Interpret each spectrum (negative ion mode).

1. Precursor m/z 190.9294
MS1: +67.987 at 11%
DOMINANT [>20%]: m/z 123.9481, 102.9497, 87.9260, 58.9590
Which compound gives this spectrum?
Reads as inorganic or metal-containing ion. (p = 0.80). RT 15.7 min. Energy setting: 53.

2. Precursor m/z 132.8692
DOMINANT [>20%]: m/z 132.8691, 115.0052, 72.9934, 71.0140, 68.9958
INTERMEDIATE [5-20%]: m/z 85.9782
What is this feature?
No confident match or formula. The spectrum may be mixed. RT 15.8 min. Energy setting: 53.

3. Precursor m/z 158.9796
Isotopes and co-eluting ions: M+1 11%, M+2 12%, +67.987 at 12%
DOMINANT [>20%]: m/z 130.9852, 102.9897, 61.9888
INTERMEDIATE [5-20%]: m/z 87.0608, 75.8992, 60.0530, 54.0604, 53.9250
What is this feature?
Reads as magnesium adduct ion (MgC3H3O6-). (p = 0.68). RT 15.8 min. Energy setting: 53.

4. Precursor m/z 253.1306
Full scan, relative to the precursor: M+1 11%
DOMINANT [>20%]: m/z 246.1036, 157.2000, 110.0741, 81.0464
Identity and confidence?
C11H17N4O3-; most likely C11H18N4O3 as [M-H]-. No structure assigned. (p = 0.72). RT 15.8 min. Energy setting: 53.
Chance of each structure for C11H18N4O3 [M-H]-: NCCCCC(=O)NC(Cc1cnc[nH]1)C(=O)O (in silico): 0.10 | valylhistidine, CC(C)C(N)C(=O)NC(Cc1cnc[nH]1)C(=O)O: 0.06 | CCNCCC(=O)NC(Cc1cnc[nH]1)C(=O)O: 0.04 | none of these: 0.80

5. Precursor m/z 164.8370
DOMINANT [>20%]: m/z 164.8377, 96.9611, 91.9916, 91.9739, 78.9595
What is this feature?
Reads as inorganic or metal-containing ion. (p = 0.65) The spectrum may be mixed. RT 15.8 min. Energy setting: 53.

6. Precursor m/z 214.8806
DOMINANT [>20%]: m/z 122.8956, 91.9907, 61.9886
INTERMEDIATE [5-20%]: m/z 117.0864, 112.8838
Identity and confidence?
Reads as inorganic or metal-containing ion. A better scan would help confirm this. (p = 0.76). RT 15.9 min. Energy setting: 53.

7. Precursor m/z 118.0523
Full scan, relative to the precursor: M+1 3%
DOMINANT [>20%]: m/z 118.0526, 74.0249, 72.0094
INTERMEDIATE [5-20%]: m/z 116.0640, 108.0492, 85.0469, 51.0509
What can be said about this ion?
Precursor loses C2H6O to 72.0094. By mass alone: 74.0249 C2H4NO2-, 72.0094 C2H2NO2-. Commonly read as 74.0249 (glycinate), though other structures fit. RT 16.0 min. Energy setting: 53.

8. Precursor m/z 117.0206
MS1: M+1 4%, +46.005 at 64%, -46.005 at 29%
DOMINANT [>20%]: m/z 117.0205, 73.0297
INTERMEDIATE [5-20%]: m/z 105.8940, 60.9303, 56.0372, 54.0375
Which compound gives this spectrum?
Precursor loses CO2 to 73.0297. By mass alone: 73.0297 C3H5O2-. RT 16.0 min. Energy setting: 53.

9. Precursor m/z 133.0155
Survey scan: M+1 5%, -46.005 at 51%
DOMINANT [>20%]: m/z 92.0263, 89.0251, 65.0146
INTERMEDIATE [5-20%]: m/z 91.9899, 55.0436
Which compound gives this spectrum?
Best ion formula, uncertain: C5HN4O-. Much of the strong signal is not assigned to this ion. RT 16.0 min. Energy setting: 53.

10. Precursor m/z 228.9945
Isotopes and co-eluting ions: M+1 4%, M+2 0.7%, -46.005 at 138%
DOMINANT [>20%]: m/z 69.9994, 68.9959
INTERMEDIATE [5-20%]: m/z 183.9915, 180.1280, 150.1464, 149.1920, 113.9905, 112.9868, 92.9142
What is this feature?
The ion is C4H3F6O4-. Likely class: Organooxygen compounds. A better scan would help confirm this. (p = 0.96). RT 16.0 min. Energy setting: 53.

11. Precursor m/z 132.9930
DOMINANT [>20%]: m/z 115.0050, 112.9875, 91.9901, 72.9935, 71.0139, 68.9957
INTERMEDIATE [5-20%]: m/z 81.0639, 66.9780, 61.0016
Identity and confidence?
By mass alone: 71.0139 C3H3O2-. The spectrum may be mixed. RT 16.1 min. Energy setting: 53.

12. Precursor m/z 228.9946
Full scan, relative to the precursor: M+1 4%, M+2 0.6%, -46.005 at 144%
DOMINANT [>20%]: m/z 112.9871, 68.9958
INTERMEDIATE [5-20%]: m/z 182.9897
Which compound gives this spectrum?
Best ion formula, uncertain: C4H3F6O4-. (p = 0.84). RT 16.1 min. Energy setting: 53.

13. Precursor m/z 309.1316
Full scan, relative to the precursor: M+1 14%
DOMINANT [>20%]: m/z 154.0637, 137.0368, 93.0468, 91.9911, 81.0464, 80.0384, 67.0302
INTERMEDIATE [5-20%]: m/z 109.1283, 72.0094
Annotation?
Best ion formula, uncertain: C12H17N6O4-. (p = 0.84). RT 16.1 min. Energy setting: 53.

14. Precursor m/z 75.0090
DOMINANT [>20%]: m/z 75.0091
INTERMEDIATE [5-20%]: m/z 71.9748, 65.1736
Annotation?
The ion is C2H3O3-. A better scan would help confirm this. RT 16.1 min. Energy setting: 53.

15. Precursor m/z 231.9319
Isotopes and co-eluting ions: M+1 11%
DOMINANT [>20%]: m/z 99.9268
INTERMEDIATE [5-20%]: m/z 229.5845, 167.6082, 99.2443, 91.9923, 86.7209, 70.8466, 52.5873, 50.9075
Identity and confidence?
Reads as inorganic or metal-containing ion. A better scan would help confirm this. (p = 0.78). RT 16.2 min. Energy setting: 53.

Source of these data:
Source: Mus musculus
Mass spectrometer: Thermo Q Exactive Orbitrap
Study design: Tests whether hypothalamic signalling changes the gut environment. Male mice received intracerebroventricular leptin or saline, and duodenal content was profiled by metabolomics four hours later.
Sample metadata: material: duodenum intestinal content; treatment: vehicle (saline); time: 4 h after injection; chromatography: HILIC; Merck SeQuant ZIC-HILIC (150 x 2.1 mm, 5 µm); sample source: Intestinal content
Dataset: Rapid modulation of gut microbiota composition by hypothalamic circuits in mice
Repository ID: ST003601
